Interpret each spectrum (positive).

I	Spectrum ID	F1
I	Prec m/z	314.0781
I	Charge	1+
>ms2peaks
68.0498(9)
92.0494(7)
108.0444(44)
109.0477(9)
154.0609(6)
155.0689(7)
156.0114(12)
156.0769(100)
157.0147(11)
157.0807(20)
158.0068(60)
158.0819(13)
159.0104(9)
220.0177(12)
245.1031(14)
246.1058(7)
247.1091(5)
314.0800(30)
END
Not annotated. Elutes at 218 s.

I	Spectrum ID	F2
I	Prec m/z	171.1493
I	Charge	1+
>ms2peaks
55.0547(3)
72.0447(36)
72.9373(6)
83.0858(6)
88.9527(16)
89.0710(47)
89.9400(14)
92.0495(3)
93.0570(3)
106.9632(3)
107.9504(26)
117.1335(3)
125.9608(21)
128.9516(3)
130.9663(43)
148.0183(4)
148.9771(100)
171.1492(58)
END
Best ion formula, uncertain: C9H19N2O+. Much of the strong signal is not assigned to this ion. Elutes at 198 s.

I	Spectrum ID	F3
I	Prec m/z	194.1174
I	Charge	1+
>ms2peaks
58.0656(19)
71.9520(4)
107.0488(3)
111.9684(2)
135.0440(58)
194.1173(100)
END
C11H16NO2+; most likely C11H16NO2 as [M]+. No structure assigned. (p = 0.88). Elutes at 163 s.
Structure candidates for C11H16NO2 [M]+, most likely first: (4-carboxyphenyl)methyl-trimethylazanium, C[N+](C)(C)Cc1ccc(C(=O)O)cc1: 0.53; (3-carboxyphenyl)methyl-trimethylazanium, C[N+](C)(C)Cc1cccc(C(=O)O)c1: 0.06; other: 0.41
Peak assignments: m/z 58.0656 C3H8N+ (loss of C8H8O2); m/z 107.0488 C7H7O+ (loss of C4H9NO); m/z 135.0440 C8H7O2+ (loss of C3H9N); m/z 194.1173 C11H16NO2+ (precursor)

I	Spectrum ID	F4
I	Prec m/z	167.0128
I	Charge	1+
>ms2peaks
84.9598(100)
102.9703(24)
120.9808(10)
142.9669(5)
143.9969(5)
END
Likely inorganic or metal-containing ion. (p = 0.80). Elutes at 181 s.

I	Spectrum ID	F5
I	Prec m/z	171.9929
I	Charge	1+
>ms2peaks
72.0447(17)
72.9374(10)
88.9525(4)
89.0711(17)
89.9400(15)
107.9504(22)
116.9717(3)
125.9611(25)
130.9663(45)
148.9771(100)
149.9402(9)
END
Likely inorganic or metal-containing ion. (p = 0.80). Elutes at 185 s.

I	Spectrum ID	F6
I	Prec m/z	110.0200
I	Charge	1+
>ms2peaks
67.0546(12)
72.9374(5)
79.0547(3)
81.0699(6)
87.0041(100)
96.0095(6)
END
Unassigned. Elutes at 208 s.

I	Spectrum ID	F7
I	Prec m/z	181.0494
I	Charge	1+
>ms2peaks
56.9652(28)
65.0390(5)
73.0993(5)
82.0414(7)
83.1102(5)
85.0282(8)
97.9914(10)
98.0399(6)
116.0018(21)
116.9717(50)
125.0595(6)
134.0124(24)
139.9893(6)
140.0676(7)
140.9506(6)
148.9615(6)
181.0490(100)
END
Composition C9H9O4+; not identified further. A better scan would help confirm this. Much of the strong signal is not assigned to this ion. Elutes at 179 s.

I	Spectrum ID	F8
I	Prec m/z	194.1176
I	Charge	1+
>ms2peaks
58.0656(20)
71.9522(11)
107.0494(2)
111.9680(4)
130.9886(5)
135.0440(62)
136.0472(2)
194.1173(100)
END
C11H16NO2+; most likely C11H16NO2 as [M]+. No structure assigned. (p = 0.80). Elutes at 223 s.
Structure candidates for C11H16NO2 [M]+, most likely first: (4-carboxyphenyl)methyl-trimethylazanium, C[N+](C)(C)Cc1ccc(C(=O)O)cc1: 0.48; (3-carboxyphenyl)methyl-trimethylazanium, C[N+](C)(C)Cc1cccc(C(=O)O)c1: 0.03; other: 0.49
Peak assignments: m/z 58.0656 C3H8N+ (loss of C8H8O2); m/z 135.0440 C8H7O2+ (loss of C3H9N); m/z 194.1173 C11H16NO2+ (precursor)

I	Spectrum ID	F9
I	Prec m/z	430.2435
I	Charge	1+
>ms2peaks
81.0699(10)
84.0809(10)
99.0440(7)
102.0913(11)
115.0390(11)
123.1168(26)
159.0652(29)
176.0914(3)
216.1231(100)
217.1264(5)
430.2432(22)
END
Likely COC(=O)CCC(=O)OCCN1C(C)(C)CC(OC(=O)CCC(=O)OC)CC1(C)C (C21H35NO8, [M+H]+). (p = 0.78). Elutes at 185 s.
Structure candidates for C21H35NO8 [M+H]+, most likely first: COC(=O)CCC(=O)OCCN1C(C)(C)CC(OC(=O)CCC(=O)OC)CC1(C)C: 0.78; other: 0.22
Peak assignments: m/z 81.0699 C6H9+; m/z 84.0809 C5H10N+ tetrahydropyridinium (piperidine type); m/z 99.0440 C5H7O2+; m/z 102.0913 C5H12NO+; m/z 115.0390 C5H7O3+ from *C(=O)CCC(=O)OC; m/z 123.1168 C9H15+; m/z 159.0652 C7H11O4+ from *CCOC(=O)CCC(=O)OC; m/z 216.1231 C10H18NO4+; m/z 430.2432 C21H36NO8+ (precursor)

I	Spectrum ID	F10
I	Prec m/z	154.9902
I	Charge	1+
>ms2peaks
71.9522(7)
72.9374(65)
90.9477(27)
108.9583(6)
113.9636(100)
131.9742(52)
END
Likely inorganic or metal-containing ion. (p = 0.80). Elutes at 193 s.

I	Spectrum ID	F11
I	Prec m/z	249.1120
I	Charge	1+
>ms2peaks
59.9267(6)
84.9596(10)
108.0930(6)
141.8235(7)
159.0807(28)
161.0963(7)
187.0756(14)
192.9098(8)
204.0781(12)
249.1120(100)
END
Composition C14H17O4+; not identified further. A better scan would help confirm this. (p = 0.98). Elutes at 167 s.
Peak assignments: m/z 159.0807 C11H11O+ (loss of C3H6O3); m/z 161.0963 C11H13O+ (loss of C3H4O3); m/z 187.0756 C12H11O2+ (loss of C2H6O2); m/z 204.0781 C12H12O3+•; m/z 249.1120 C14H17O4+ (precursor)

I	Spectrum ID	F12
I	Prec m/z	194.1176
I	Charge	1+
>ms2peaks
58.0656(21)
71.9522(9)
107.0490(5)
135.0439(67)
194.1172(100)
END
C11H16NO2+; most likely C11H16NO2 as [M]+. No structure assigned. (p = 0.88). Elutes at 193 s.
Structure candidates for C11H16NO2 [M]+, most likely first: (4-carboxyphenyl)methyl-trimethylazanium, C[N+](C)(C)Cc1ccc(C(=O)O)cc1: 0.53; (3-carboxyphenyl)methyl-trimethylazanium, C[N+](C)(C)Cc1cccc(C(=O)O)c1: 0.06; other: 0.41
Peak assignments: m/z 58.0656 C3H8N+ (loss of C8H8O2); m/z 107.0490 C7H7O+ (loss of C4H9NO); m/z 135.0439 C8H7O2+ (loss of C3H9N); m/z 194.1172 C11H16NO2+ (precursor)

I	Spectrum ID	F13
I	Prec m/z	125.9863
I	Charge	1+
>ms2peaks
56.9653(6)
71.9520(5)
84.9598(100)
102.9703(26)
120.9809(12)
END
Reads as calcium adduct ion (CaC3H4NO2+). (p = 0.65). Elutes at 161 s.

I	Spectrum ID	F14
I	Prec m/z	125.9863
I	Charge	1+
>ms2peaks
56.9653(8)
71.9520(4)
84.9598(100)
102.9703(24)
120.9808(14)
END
Reads as calcium adduct ion (CaC3H4NO2+). (p = 0.65). Elutes at 222 s.

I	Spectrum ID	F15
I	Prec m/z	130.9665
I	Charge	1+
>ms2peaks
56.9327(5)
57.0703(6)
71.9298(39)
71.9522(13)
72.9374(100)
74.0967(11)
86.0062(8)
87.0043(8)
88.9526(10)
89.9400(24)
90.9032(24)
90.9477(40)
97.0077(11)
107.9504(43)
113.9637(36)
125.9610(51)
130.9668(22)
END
Likely inorganic or metal-containing ion. (p = 0.80). Elutes at 221 s.

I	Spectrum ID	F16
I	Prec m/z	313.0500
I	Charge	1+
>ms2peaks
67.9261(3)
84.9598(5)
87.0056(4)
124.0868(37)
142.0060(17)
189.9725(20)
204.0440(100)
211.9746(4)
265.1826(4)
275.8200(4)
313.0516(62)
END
[M+H]+ of C12H13ClN4O2S; best candidate, uncertain: Cc1cc(C)nc(NS(=O)(=O)c2ccc(N)c(Cl)c2)n1. (p = 0.53). Elutes at 206 s.
Structure candidates for C12H13ClN4O2S [M+H]+, most likely first: Cc1cc(C)nc(NS(=O)(=O)c2ccc(N)c(Cl)c2)n1: 0.53; Cc1cc(C)nc(NS(=O)(=O)c2ccc(N)cc2Cl)n1: 0.16; Cc1cc(C)nc(NS(=O)(=O)c2ccc(NCl)cc2)n1: 0.04; other: 0.27
Peak assignments: m/z 124.0868 C6H10N3+ (loss of C6H4ClNO2S); m/z 189.9725 C6H5ClNO2S+ (loss of C6H9N3); m/z 204.0440 C11H9ClN2+•; m/z 313.0516 C12H14ClN4O2S+ (precursor)

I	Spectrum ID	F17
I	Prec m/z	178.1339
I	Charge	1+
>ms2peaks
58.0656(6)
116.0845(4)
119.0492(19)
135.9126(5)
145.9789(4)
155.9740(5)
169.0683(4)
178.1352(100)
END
Best ion formula, uncertain: C10H16N3+. A better scan would help confirm this. Elutes at 166 s.

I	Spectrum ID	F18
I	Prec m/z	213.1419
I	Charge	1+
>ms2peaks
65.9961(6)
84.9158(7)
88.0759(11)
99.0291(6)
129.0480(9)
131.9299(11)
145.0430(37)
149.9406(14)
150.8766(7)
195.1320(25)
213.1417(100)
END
Neutral losses: H2O to 195.1320. Elutes at 215 s.

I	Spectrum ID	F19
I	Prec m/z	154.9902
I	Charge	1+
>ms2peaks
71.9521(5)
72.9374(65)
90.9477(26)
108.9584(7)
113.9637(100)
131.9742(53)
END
Likely inorganic or metal-containing ion. (p = 0.80). Elutes at 162 s.

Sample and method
Mass spectrometer: Q Exactive
This injection: run type: blank; method: C18 reverse phase, positive mode, Q Exactive
Study: ONR Primary - Stool
Tags: metabolomics, GNPS, Humans, Sleep
Accession: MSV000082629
